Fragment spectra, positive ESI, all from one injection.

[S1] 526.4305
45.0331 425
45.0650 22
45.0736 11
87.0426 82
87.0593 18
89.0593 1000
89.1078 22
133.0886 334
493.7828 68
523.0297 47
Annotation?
Fragment formulas: 87.0426 C4H7O2+, 45.0331 C2H5O+. Ion formula probably C27H60NO8+. Class: Organooxygen compounds. Retention time: 7.7 min.

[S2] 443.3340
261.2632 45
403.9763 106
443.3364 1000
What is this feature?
Ion formula probably C23H48NaO6+. This scan alone may not settle the call. Retention time: 7.7 min.

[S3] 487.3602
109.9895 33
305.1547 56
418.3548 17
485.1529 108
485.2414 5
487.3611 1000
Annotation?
Ion formula probably C25H52NaO7+. This scan alone may not settle the call. Retention time: 7.8 min.

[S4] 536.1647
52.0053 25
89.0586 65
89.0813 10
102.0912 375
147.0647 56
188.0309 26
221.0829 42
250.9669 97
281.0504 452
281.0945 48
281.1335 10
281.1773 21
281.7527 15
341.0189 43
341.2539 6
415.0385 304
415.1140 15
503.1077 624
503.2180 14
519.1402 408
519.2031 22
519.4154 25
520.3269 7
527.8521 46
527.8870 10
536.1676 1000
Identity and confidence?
Reads as siloxane background ion. Retention time: 7.8 min.

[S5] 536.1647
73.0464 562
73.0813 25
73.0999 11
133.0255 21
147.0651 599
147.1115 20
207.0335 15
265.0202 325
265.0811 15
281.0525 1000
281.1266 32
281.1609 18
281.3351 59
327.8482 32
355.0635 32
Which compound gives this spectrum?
Reads as siloxane background ion. Retention time: 7.8 min.

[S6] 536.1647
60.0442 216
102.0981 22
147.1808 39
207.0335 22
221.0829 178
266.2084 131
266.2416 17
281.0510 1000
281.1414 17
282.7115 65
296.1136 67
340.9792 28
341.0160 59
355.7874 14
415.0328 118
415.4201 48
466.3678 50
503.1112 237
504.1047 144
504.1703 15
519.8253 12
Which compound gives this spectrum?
Reads as siloxane background ion. This scan alone may not settle the call. Retention time: 7.8 min.

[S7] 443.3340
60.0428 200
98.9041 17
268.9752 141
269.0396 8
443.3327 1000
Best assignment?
Ion formula probably C23H48NaO6+. This scan alone may not settle the call. Retention time: 7.7 min.

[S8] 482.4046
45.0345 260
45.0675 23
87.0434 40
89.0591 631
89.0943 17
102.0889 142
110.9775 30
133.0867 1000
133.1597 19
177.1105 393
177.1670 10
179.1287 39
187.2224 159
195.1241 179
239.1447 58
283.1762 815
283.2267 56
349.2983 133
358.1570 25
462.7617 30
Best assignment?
Fragments: 283.1762 C12H27O7+, 45.0345 C2H5O+. Ion C25H56NO7+, likely [M+NH4]+ of C25H52O7; structure open. Class: Organooxygen compounds. Retention time: 7.9 min.
Candidates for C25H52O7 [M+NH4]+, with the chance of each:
- CCCCCCCCCCCCCOCCOCCOCCOCCOCCOCCO: 0.12
- CCCCCCCCCCCC(C)OCCOCCOCCOCCOCCOCCO (in silico): 0.07
- none of these: 0.81

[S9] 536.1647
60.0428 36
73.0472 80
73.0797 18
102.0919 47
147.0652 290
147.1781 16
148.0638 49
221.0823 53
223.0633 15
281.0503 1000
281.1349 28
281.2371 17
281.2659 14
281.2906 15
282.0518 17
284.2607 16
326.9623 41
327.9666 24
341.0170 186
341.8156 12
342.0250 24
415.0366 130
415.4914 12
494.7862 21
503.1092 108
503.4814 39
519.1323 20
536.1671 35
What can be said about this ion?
Reads as siloxane background ion. Retention time: 7.7 min.

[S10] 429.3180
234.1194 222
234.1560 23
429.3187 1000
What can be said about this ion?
Ion formula probably C22H46NaO6+. This scan alone may not settle the call. Retention time: 7.6 min.

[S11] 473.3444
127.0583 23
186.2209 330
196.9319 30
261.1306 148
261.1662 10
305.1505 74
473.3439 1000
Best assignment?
Ion formula probably C24H50NaO7+. This scan alone may not settle the call. Retention time: 7.7 min.

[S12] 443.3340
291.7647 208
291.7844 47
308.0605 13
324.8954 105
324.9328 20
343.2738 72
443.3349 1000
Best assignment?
Ion formula probably C23H48NaO6+. This scan alone may not settle the call. Retention time: 7.7 min.

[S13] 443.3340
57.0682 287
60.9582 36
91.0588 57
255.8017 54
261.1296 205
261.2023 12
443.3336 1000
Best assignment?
Ion formula probably C23H48NaO6+. This scan alone may not settle the call. Retention time: 7.8 min.

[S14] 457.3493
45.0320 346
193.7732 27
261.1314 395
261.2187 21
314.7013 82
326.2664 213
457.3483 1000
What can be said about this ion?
Ion formula C24H50NaO6+; adduct and structure open. This scan alone may not settle the call. Retention time: 7.7 min.

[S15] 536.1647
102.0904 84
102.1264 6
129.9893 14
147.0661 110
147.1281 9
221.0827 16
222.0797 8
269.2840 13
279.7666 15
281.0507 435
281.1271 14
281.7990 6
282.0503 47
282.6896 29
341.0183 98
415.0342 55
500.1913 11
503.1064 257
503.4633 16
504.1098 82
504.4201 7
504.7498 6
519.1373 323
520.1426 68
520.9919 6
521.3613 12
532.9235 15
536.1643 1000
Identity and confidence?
Reads as siloxane background ion. Retention time: 7.7 min.

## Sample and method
Run type: blank
Data set: Thapsia Chemical Defense
Keywords: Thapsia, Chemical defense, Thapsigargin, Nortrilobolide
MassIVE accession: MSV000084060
